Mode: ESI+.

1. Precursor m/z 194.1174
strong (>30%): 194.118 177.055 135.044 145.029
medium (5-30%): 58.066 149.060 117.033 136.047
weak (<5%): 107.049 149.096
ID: Ion formula probably C11H16NO2+. Retention time: 148 s.

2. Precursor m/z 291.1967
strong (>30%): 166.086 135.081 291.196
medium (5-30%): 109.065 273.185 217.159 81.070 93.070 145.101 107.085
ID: Composition C18H27O3+; not identified further. Estimated probability 1.00. Retention time: 153 s.
Assigned peaks: 81.070 C6H9+; 93.070 C7H9+; 107.085 C8H11+; 109.065 C7H9O+; 135.081 C9H11O+; 145.101 C11H13+; 217.159 C15H21O+ (loss of C3H6O2); 273.185 C18H25O2+ (loss of H2O); 291.196 precursor

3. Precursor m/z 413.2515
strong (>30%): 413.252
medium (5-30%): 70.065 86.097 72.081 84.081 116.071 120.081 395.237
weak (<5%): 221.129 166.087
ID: Fragments with one fitting formula: 120.081 C8H10N+, 116.071 C5H10NO2+, 86.097 C5H12N+, 84.081 C5H10N+, 72.081 C4H10N+, 70.065 C4H8N+. Commonly read as 120.081 (phenylalanine immonium), 86.097 (leucine or isoleucine immonium), 84.081 (lysine or pipecolate immonium), though other structures fit. Retention time: 156 s.

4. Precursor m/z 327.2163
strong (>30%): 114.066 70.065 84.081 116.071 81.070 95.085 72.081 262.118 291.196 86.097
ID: Neutral losses: 2 H2O to 291.196. Fragments with one fitting formula: 116.071 C5H10NO2+, 95.085 C7H11+, 86.097 C5H12N+, 84.081 C5H10N+, 81.070 C6H9+, 72.081 C4H10N+, 70.065 C4H8N+. Commonly read as 86.097 (leucine or isoleucine immonium), 84.081 (lysine or pipecolate immonium), 70.065 (proline immonium), though other structures fit. Retention time: 160 s.

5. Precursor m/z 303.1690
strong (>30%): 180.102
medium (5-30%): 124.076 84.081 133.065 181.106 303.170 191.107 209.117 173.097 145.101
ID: Ion formula probably C17H23N2O3+. Estimated probability 0.53. Retention time: 161 s.
Assigned peaks: 84.081 C5H10N+; 124.076 C7H10NO+; 133.065 C9H9O+; 145.101 C11H13+; 173.097 C12H13O+; 180.102 C10H14NO2+; 191.107 C12H15O2+; 209.117 C12H17O3+ (loss of C5H6N2); 303.170 precursor

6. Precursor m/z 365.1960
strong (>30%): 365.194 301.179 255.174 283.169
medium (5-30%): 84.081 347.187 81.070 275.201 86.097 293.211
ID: Neutral losses: H2O to 347.187, CH2O2 + H2O to 301.179. Fragments with one fitting formula: 86.097 C5H12N+, 84.081 C5H10N+, 81.070 C6H9+. Commonly read as 86.097 (leucine or isoleucine immonium), 84.081 (lysine or pipecolate immonium), though other structures fit. Candidate ion formulas, none certain: C21H25N4O2+ (95% of fragment height). Retention time: 166 s.

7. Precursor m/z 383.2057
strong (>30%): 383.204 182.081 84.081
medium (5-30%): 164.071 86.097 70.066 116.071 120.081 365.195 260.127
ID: Neutral losses: H2O to 365.195. Fragments with one fitting formula: 120.081 C8H10N+, 116.071 C5H10NO2+, 86.097 C5H12N+, 84.081 C5H10N+, 70.066 C4H8N+. Commonly read as 120.081 (phenylalanine immonium), 86.097 (leucine or isoleucine immonium), 84.081 (lysine or pipecolate immonium), though other structures fit. Candidate ion formulas, none certain: C14H32N4O6P+ (93% of fragment height). Retention time: 169 s.

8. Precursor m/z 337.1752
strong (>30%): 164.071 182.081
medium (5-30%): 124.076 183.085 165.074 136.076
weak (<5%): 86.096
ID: Ion formula probably C17H25N2O5+. Another ion of the same compound would help confirm this. Estimated probability 0.65. Retention time: 170 s.
Assigned peaks: 124.076 C7H10NO+; 136.076 C8H10NO+; 164.071 C9H10NO2+; 182.081 C9H12NO3+

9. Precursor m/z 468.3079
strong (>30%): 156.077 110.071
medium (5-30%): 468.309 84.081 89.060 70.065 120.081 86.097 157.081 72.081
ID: Ion formula probably C24H42N3O6+. This scan alone may not settle the call. Estimated probability 0.74. Retention time: 176 s.
Assigned peaks: 70.065 C4H8N+; 72.081 C4H10N+; 84.081 C5H10N+; 86.097 C5H12N+; 110.071 C5H8N3+; 120.081 C8H10N+; 156.077 C6H10N3O2+; 468.309 precursor

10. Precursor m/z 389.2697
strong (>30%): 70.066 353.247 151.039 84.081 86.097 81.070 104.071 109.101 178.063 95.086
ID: Neutral losses: 2 H2O to 353.247. Fragments with one fitting formula: 109.101 C8H13+, 104.071 C4H10NO2+, 95.086 C7H11+, 86.097 C5H12N+, 84.081 C5H10N+, 81.070 C6H9+, 70.066 C4H8N+. Commonly read as 86.097 (leucine or isoleucine immonium), 84.081 (lysine or pipecolate immonium), 70.066 (proline immonium), though other structures fit. Retention time: 176 s.

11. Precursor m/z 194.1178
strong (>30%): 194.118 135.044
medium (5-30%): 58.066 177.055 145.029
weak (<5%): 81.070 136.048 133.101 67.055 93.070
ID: Ion formula probably C11H16NO2+. Estimated probability 0.79. Retention time: 177 s.
Assigned peaks: 58.066 C3H8N+; 67.055 C5H7+; 81.070 C6H9+; 93.070 C7H9+; 133.101 C10H13+ (loss of CH3NO2); 135.044 C8H7O2+ (loss of C3H9N); 194.118 precursor
Ranked candidates for C11H16NO2 [M]+: (4-carboxyphenyl)methyl-trimethylazanium, C[N+](C)(C)Cc1ccc(C(=O)O)cc1 0.16; other 0.84

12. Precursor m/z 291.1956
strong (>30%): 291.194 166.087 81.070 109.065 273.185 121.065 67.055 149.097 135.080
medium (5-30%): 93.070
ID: Neutral losses: H2O to 273.185. Fragments with one fitting formula: 149.097 C10H13O+, 93.070 C7H9+, 81.070 C6H9+, 67.055 C5H7+. Retention time: 179 s.

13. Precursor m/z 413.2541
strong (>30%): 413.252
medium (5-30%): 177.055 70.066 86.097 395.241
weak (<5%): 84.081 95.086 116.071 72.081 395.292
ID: Fragments with one fitting formula: 116.071 C5H10NO2+, 95.086 C7H11+, 86.097 C5H12N+, 84.081 C5H10N+, 72.081 C4H10N+, 70.066 C4H8N+. Commonly read as 86.097 (leucine or isoleucine immonium), 84.081 (lysine or pipecolate immonium), 70.066 (proline immonium), though other structures fit. Candidate ion formulas, none certain: C23H33N4O3+ (80% of fragment height). Retention time: 181 s.

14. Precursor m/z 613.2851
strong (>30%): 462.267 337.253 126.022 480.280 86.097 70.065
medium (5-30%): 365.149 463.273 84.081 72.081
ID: Tentatively 3-Sulfocholyltaurine, CC(CCC(=O)NCCS(=O)(=O)O)C1CCC2C3C(O)CC4CC(OS(=O)(=O)O)CCC4(C)C3CC(O)C12C or a related isomer (C26H45NO10S2, [M+NH4]+). Estimated probability 0.52. Retention time: 199 s.
Assigned peaks: 70.065 C4H8N+; 72.081 C4H10N+; 84.081 C5H10N+; 86.097 C5H12N+; 126.022 C2H8NO3S+; 462.267 C22H40NO9+
Ranked candidates for C26H45NO10S2 [M+NH4]+: 3-Sulfocholyltaurine, CC(CCC(=O)NCCS(=O)(=O)O)C1CCC2C3C(O)CC4CC(OS(=O)(=O)O)CCC4(C)C3CC(O)C12C 0.39; CC(CCC(=O)NCCS(=O)(=O)O)C1CCC2C3C(OS(=O)(=O)O)CC4CC(O)CCC4(C)C3CC(O)C12C 0.04; other 0.57

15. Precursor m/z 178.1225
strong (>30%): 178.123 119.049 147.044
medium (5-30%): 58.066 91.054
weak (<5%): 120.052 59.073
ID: Likely formula C11H16NO ([M]+, ion C11H16NO+). Estimated probability 0.73. Retention time: 199 s.
Assigned peaks: 58.066 C3H8N+; 91.054 C7H7+ (loss of C4H9NO); 119.049 C8H7O+ (loss of C3H9N); 178.123 precursor
Ranked candidates for C11H16NO [M]+: (2-formylphenyl)methyl-trimethylazanium, C[N+](C)(C)Cc1ccccc1C=O 0.31; trimethyl(phenacyl)azanium, C[N+](C)(C)CC(=O)c1ccccc1 0.18; (3-formylphenyl)methyl-trimethylazanium, C[N+](C)(C)Cc1cccc(C=O)c1 0.11; other 0.40

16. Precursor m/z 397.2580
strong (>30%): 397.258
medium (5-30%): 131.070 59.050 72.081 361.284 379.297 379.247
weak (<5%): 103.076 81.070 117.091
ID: Neutral losses: H2O to 379.247. Fragments with one fitting formula: 117.091 C6H13O2+, 103.076 C5H11O2+, 81.070 C6H9+, 72.081 C4H10N+, 59.050 C3H7O+. Retention time: 199 s.

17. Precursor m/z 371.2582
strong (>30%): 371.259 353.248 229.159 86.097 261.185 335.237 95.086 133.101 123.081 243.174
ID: Neutral losses: H2O to 353.248, 2 H2O to 335.237. Fragments with one fitting formula: 133.101 C10H13+, 95.086 C7H11+, 86.097 C5H12N+. Commonly read as 86.097 (leucine or isoleucine immonium), though other structures fit. Retention time: 212 s.

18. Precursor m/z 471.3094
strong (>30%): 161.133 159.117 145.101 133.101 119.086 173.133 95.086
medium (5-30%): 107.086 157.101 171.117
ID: Likely formula C29H42O5 ([M+H]+, ion C29H43O5+). Estimated probability 0.86. Retention time: 214 s.
Assigned peaks: 95.086 C7H11+; 107.086 C8H11+; 119.086 C9H11+; 133.101 C10H13+; 145.101 C11H13+; 157.101 C12H13+; 159.117 C12H15+; 161.133 C12H17+; 171.117 C13H15+; 173.133 C13H17+

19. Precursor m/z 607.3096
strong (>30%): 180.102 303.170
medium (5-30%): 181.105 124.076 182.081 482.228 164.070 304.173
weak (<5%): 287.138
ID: Likely formula C33H42N4O7 ([M+H]+, ion C33H43N4O7+). Estimated probability 0.89. Retention time: 216 s.
Assigned peaks: 124.076 C7H10NO+; 164.070 C9H10NO2+; 180.102 C10H14NO2+; 182.081 C9H12NO3+; 303.170 C17H23N2O3+; 482.228 C26H32N3O6+

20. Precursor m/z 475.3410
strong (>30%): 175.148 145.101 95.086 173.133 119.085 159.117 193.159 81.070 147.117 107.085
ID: Likely formula C29H46O5 ([M+H]+, ion C29H47O5+). Estimated probability 0.89. Retention time: 231 s.
Assigned peaks: 81.070 C6H9+; 95.086 C7H11+; 107.085 C8H11+; 119.085 C9H11+; 145.101 C11H13+; 147.117 C11H15+; 159.117 C12H15+; 173.133 C13H17+; 175.148 C13H19+; 193.159 C13H21O+

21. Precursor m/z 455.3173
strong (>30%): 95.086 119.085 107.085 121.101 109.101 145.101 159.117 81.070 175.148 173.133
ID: Fragments with one fitting formula: 173.133 C13H17+, 159.117 C12H15+, 145.101 C11H13+, 121.101 C9H13+, 119.085 C9H11+, 109.101 C8H13+, 107.085 C8H11+, 95.086 C7H11+, 81.070 C6H9+. Retention time: 236 s.

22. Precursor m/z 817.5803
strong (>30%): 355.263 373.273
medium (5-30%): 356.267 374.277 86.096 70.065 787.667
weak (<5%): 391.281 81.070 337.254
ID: Fragments with one fitting formula: 86.096 C5H12N+, 70.065 C4H8N+. Retention time: 244 s.

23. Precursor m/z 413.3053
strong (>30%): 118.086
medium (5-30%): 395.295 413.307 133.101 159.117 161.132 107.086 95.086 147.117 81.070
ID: Composition C27H41O3+; not identified further. Estimated probability 0.92. Retention time: 250 s.
Assigned peaks: 81.070 C6H9+; 95.086 C7H11+; 107.086 C8H11+; 133.101 C10H13+; 147.117 C11H15+; 159.117 C12H15+; 161.132 C12H17+; 395.295 C27H39O2+ (loss of H2O); 413.307 precursor
Ranked candidates for C27H40O3 [M+H]+: Calcipotriol, C=C1C(=CC=C2CCCC3(C)C2CCC3C(C)C=CC(O)C2CC2)CC(O)CC1O 0.10; other 0.90

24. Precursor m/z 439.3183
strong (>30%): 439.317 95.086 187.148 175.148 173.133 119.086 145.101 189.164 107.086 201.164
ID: Candidate ion formulas, none certain: C29H43O3+ (100% of fragment height); C24H43N2O5+ (100% of fragment height); C27H44NaO3+ (100% of fragment height). Under C29H43O3+: fragments: 201.164 C15H21+, 189.164 C14H21+, 187.148 C14H19+, 175.148 C13H19+, 173.133 C13H17+, 145.101 C11H13+, 119.086 C9H11+, 107.086 C8H11+, 95.086 C7H11+. Retention time: 259 s.

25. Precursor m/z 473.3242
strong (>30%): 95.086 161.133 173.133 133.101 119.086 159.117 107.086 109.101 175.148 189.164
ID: Likely formula C29H44O5 ([M+H]+, ion C29H45O5+). This scan alone may not settle the call. Estimated probability 0.83. Retention time: 262 s.
Assigned peaks: 95.086 C7H11+; 107.086 C8H11+; 109.101 C8H13+; 119.086 C9H11+; 133.101 C10H13+; 159.117 C12H15+; 161.133 C12H17+; 173.133 C13H17+; 175.148 C13H19+; 189.164 C14H21+

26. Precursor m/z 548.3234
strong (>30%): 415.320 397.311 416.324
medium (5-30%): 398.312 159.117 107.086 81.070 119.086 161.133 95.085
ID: Likely formula C27H46O8S ([M+NH4]+, ion C27H50NO8S+). Retention time: 272 s.

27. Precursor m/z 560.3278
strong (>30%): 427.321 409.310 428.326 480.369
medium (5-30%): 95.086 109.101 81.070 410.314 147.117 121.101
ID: Ion formula probably C28H50NO8S+. Estimated probability 0.76. Retention time: 278 s.
Assigned peaks: 81.070 C6H9+; 95.086 C7H11+; 109.101 C8H13+; 121.101 C9H13+; 147.117 C11H15+; 427.321 C25H47O3S+; 480.369 C28H50NO5+ (loss of SO3)

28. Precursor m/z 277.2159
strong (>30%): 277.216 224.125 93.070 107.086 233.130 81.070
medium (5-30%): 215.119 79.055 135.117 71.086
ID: Composition C18H29O2+; not identified further. Estimated probability 0.97. Retention time: 285 s.
Assigned peaks: 71.086 C5H11+; 79.055 C6H7+; 81.070 C6H9+; 93.070 C7H9+; 107.086 C8H11+; 135.117 C10H15+; 277.216 precursor

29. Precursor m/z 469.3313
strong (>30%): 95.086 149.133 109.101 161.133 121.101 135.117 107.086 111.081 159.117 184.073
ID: Fragments with one fitting formula: 161.133 C12H17+, 159.117 C12H15+, 149.133 C11H17+, 135.117 C10H15+, 121.101 C9H13+, 109.101 C8H13+, 107.086 C8H11+, 95.086 C7H11+. Retention time: 293 s.

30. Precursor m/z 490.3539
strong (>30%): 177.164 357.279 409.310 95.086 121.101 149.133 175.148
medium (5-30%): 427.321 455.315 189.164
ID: Likely formula C29H44O5 ([M+NH4]+, ion C29H48NO5+). Estimated probability 0.88. Retention time: 297 s.
Assigned peaks: 95.086 C7H11+; 121.101 C9H13+; 149.133 C11H17+; 175.148 C13H19+; 177.164 C13H21+; 189.164 C14H21+; 357.279 C24H37O2+; 409.310 C28H41O2+ (loss of CH7NO3); 427.321 C28H43O3+ (loss of CH5NO2); 455.315 C29H43O4+ (loss of H2O + NH3)

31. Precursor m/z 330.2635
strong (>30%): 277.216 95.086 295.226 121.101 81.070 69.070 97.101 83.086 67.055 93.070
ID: Tentatively CCCCCC1OC1CC1OC1CCCCCCCC(=O)O or a related isomer (C18H32O4, [M+NH4]+). Estimated probability 0.51. Retention time: 302 s.
Assigned peaks: 67.055 C5H7+; 69.070 C5H9+; 81.070 C6H9+; 83.086 C6H11+; 93.070 C7H9+; 95.086 C7H11+; 97.101 C7H13+; 121.101 C9H13+; 277.216 C18H29O2+ (loss of 2 H2O + NH3); 295.226 C18H31O3+ (loss of H2O + NH3)
Ranked candidates for C18H32O4 [M+NH4]+: CCCCCC1OC1CC1OC1CCCCCCCC(=O)O 0.41; other 0.59

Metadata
Organism or sample type: Mus musculus
MS platform: Q Exactive
Study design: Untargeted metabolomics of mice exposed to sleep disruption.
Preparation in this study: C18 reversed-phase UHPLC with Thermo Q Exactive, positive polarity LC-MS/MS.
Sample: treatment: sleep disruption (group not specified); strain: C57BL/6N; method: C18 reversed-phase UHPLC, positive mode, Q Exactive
Data set: ONR MouseStudy
Accession: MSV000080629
